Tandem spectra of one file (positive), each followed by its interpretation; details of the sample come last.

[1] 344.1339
326.1231 100 C15H20NO7+
308.1122 71 C15H18NO6+
280.1175 57 C14H18NO5+
260.0915 53 C14H14NO4+
165.0547 39 C9H9O3+
148.0756 35 C9H10NO+
136.0757 33 C8H10NO+
182.0811 31 C9H12NO3+
244.0492 20
194.0812 18 C10H12NO3+
107.0491 17 C7H7O+
123.0440 16 C7H7O2+
96.0444 13 C5H6NO+
85.0285 13 C4H5O2+
200.0591 12
70.0654 12 C4H8N+
147.0441 11 C9H7O2+
184.0606 11 C8H10NO4+
Interpretation: Likely N-Fructosyl tyrosine, O=C(O)C(Cc1ccc(O)cc1)NCC1(O)OC(CO)C(O)C1O or a close isomer (C15H21NO8, [M+H]+). Likely class: Carboxylic acids and derivatives. Confidence 0.86. tR 0.4 min.
Structure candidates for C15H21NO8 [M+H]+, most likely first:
N-Fructosyl tyrosine, O=C(O)C(Cc1ccc(O)cc1)NCC1(O)OC(CO)C(O)C1O: 0.26
N-(1-deoxy-fructopyranos-1-yl)-tyrosine betaine, O=C(O)C(Cc1ccc(O)cc1)NCC1(O)OCC(O)C(O)C1O: 0.15
O=C(O)C(Cc1ccc(O)cc1)NCC(=O)C(O)C(O)C(O)CO: 0.03
not listed: 0.56

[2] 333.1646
279.1336 100 C14H19N2O4+
297.1438 47 C14H21N2O5+
136.0757 40 C8H10NO+
172.0968 31 C8H14NO3+
116.0706 26 C5H10NO2+
182.0812 25 C9H12NO3+
187.1077 20 C8H15N2O3+
72.0810 15 C4H10N+
315.1544 13 C14H23N2O6+
154.0863 11 C8H12NO2+
86.0965 10 C5H12N+
171.0891 9
138.0913 9 C8H12NO+
114.0550 8 C5H8NO2+
280.1368 8
70.0654 7 C4H8N+
98.0601 7 C5H8NO+
165.0547 4
Interpretation: Composition C14H25N2O7+; not identified further. This scan alone may not settle the call. Confidence 0.94. tR 0.4 min.

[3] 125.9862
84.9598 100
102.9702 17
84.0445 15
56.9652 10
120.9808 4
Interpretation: Probably not a sample metabolite as such: calcium adduct ion, CaC3H4NO2+. Confidence 0.65. tR 0.4 min.

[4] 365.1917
311.1594 100 C15H23N2O5+
164.1070 60 C10H14NO+
138.0549 25 C7H8NO2+
200.1280 21 C10H18NO3+
72.0810 20 C4H10N+
329.1703 18 C15H25N2O6+
281.1491 16 C14H21N2O4+
86.0965 14 C5H12N+
126.0550 11 C6H8NO2+
166.1227 11 C10H16NO+
229.1183 11 C10H17N2O4+
168.0655 10 C8H10NO3+
182.1175 8 C10H16NO2+
312.1626 8
347.1827 8
132.1019 7 C6H14NO2+
210.1124 7
83.0492 7 C5H7O+
Interpretation: Best ion formula, uncertain: C15H29N2O8+. Confidence 0.63. tR 0.4 min.

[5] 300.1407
300.1409 100 C12H23NNaO6+ (precursor)
282.1307 39 C12H21NNaO5+
196.0943 36 C8H15NNaO3+
154.0839 21 C6H13NNaO2+
127.0365 19 C4H8NaO3+
70.0654 14 C4H8N+
185.0658 13
202.1200 9
238.1411 8 C11H21NNaO3+
89.0597 8 C4H9O2+
226.1051 7 C9H17NNaO4+
264.1203 7
186.0742 7 C6H13NNaO4+
180.1383 6 C11H18NO+
166.0844 5 C7H13NNaO2+
133.0858 4
72.0810 4 C4H10N+
283.1726 3
Interpretation: Best ion formula, uncertain: C12H23NNaO6+. Another ion of the same compound would help confirm this. Confidence 0.77. tR 0.4 min.

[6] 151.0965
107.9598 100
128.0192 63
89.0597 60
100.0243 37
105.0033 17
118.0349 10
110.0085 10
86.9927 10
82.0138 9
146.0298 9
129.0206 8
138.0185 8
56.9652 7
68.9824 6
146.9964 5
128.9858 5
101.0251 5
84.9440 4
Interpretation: Composition C6H15O4+; not identified further. Much of the strong signal is not assigned to this ion. tR 0.4 min.

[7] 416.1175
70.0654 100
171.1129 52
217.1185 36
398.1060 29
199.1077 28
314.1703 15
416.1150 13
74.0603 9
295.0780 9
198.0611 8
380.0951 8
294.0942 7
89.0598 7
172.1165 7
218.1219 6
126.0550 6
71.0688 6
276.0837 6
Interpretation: Best ion formula, uncertain: C15H23NNaO11+. Another ion of the same compound would help confirm this. tR 0.4 min.

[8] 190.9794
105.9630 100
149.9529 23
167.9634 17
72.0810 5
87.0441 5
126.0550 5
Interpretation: Reads as inorganic or metal-containing ion. Confidence 0.80. tR 0.4 min.

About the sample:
Organism or sample type: Homo sapiens
Mass spectrometer: Q Exactive
Study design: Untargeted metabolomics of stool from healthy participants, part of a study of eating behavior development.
Method: C18 RP-UHPLC, Q Exactive, positive mode
Material: stool
Extract: ethanol-water (9:1)
Clinical group: healthy
Data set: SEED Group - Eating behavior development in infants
